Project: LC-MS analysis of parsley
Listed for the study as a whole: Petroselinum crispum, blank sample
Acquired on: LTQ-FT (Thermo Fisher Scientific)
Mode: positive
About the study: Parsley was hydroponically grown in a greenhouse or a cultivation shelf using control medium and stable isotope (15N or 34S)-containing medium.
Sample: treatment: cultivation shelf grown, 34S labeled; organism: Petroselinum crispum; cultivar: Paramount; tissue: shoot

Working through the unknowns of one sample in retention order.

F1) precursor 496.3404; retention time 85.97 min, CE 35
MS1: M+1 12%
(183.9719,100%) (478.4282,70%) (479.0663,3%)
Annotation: Best ion formula, uncertain: C24H51NO7P+. Much of the strong signal is not assigned to this ion.

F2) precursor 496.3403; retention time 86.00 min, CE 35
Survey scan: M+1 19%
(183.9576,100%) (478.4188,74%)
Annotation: Best ion formula, uncertain: C24H51NO7P+. This scan alone may not settle the call. Much of the strong signal is not assigned to this ion.

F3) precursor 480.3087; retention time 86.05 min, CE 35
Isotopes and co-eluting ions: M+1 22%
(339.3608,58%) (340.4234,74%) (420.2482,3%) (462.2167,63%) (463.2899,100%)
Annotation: Best ion formula, uncertain: C23H47NO7P+. This scan alone may not settle the call. Much of the strong signal is not assigned to this ion.

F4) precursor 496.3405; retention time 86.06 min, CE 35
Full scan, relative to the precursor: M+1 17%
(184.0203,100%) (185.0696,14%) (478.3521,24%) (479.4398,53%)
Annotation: Best ion formula, uncertain: C24H51NO7P+. This scan alone may not settle the call. Much of the strong signal is not assigned to this ion.

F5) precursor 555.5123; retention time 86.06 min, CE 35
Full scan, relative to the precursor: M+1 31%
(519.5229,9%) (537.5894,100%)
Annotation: Reads as inorganic or metal-containing ion. Estimated probability 0.65.

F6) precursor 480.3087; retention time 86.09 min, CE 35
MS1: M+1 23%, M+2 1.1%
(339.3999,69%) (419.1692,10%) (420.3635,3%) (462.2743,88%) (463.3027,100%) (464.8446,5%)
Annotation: Best ion formula, uncertain: C23H47NO7P+. This scan alone may not settle the call.

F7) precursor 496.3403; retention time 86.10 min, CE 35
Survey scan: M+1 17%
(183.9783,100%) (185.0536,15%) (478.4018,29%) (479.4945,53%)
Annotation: Best ion formula, uncertain: C24H51NO7P+. This scan alone may not settle the call.

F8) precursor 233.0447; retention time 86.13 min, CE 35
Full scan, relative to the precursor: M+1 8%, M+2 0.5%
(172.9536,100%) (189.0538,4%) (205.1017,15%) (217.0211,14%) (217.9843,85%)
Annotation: Reads as inorganic or metal-containing ion. Estimated probability 0.80.

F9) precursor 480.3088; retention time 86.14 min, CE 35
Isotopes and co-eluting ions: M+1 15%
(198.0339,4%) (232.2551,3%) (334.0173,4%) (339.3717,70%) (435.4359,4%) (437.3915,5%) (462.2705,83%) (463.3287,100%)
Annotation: Best ion formula, uncertain: C23H47NO7P+. This scan alone may not settle the call. Much of the strong signal is not assigned to this ion.

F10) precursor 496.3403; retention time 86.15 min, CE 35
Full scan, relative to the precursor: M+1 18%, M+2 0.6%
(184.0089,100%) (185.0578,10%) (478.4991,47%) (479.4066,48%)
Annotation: Best ion formula, uncertain: C24H51NO7P+. This scan alone may not settle the call.

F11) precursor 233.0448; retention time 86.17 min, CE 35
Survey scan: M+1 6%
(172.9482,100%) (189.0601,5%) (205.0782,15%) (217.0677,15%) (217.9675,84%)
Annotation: Reads as inorganic or metal-containing ion. This scan alone may not settle the call. Estimated probability 0.78.

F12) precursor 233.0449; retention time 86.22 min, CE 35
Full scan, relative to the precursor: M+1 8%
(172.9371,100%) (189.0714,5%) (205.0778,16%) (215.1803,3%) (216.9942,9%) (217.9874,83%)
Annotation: Reads as inorganic or metal-containing ion. This scan alone may not settle the call. Estimated probability 0.78.

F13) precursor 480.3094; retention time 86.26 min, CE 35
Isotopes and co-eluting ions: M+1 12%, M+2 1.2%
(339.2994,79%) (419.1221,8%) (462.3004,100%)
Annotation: Best ion formula, uncertain: C23H47NO7P+. This scan alone may not settle the call.

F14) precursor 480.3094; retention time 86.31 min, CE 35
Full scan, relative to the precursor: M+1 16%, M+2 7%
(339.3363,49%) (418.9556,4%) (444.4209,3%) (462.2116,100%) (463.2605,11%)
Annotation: Best ion formula, uncertain: C23H47NO7P+. This scan alone may not settle the call. Much of the strong signal is not assigned to this ion.

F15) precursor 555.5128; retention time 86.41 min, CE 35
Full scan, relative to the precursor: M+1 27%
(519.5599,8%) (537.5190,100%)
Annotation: Reads as inorganic or metal-containing ion. Estimated probability 0.65.

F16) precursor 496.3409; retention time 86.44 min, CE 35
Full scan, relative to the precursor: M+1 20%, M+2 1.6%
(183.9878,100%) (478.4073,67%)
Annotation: Best ion formula, uncertain: C24H51NO7P+. This scan alone may not settle the call.

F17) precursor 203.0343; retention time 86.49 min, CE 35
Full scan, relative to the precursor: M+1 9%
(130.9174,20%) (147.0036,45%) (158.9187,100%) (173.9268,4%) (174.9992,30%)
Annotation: Reads as inorganic or metal-containing ion. This scan alone may not settle the call. Estimated probability 0.78.

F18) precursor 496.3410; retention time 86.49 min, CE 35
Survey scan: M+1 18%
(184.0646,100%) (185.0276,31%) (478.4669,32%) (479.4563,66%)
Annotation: Best ion formula, uncertain: C24H51NO7P+. This scan alone may not settle the call.

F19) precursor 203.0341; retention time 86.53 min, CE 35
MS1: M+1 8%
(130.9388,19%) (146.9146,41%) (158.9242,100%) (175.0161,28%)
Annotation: Reads as inorganic or metal-containing ion. Estimated probability 0.65.

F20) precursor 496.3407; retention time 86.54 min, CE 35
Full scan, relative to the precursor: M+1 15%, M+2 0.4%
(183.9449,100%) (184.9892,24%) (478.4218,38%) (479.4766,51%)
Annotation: Best ion formula, uncertain: C24H51NO7P+. This scan alone may not settle the call. Much of the strong signal is not assigned to this ion.

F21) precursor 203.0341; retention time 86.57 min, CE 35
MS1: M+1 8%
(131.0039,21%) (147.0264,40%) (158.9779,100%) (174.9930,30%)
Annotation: Reads as inorganic or metal-containing ion. This scan alone may not settle the call. Estimated probability 0.78.

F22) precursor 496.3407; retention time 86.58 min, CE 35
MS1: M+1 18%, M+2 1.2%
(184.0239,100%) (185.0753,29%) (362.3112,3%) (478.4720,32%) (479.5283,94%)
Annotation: Best ion formula, uncertain: C24H51NO7P+. Much of the strong signal is not assigned to this ion.
